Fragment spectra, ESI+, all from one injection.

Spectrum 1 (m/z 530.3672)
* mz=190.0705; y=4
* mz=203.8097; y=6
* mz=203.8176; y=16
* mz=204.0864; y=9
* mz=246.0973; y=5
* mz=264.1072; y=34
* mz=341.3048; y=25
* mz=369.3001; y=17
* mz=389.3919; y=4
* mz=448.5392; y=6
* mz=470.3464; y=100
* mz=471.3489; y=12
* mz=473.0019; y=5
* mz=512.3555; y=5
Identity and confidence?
Mass differences fit C2H4O2 to 470.3464. Tentative composition C28H52NO8+. This ion alone may not settle the call. RT = 27.6 min

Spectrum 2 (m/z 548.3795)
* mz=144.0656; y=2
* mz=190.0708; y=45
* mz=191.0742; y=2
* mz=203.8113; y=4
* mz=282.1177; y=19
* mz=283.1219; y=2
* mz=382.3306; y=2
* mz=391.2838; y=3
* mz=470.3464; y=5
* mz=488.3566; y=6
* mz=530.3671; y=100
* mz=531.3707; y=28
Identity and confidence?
Peaks explained: 282.1177 C10H20NO8+, 190.0708 C7H12NO5+. C28H54NO9+; most likely C28H53NO9 as [M+H]+. No structure assigned. RT = 27.7 min

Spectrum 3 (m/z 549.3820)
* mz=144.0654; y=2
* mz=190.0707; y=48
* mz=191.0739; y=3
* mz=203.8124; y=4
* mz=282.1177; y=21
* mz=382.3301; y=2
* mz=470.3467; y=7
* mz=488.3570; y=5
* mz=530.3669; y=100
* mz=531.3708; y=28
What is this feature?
Tentative composition C28H54NO9+. The selected precursor is its M+1 isotope peak. RT = 27.8 min

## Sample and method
Listed for the study as a whole: microalgae, Cladophora, Ascophyllum nodosum, Saccorhiza polyschides
Acquired on: LTQ Orbitrap
Extract: ethyl acetate
Strain: CCAP 944-6
Material: microalgal culture extract
Data set: Exploring the Chemical Space of Seaweeds and Microalgae Using Comparative Metabolomics
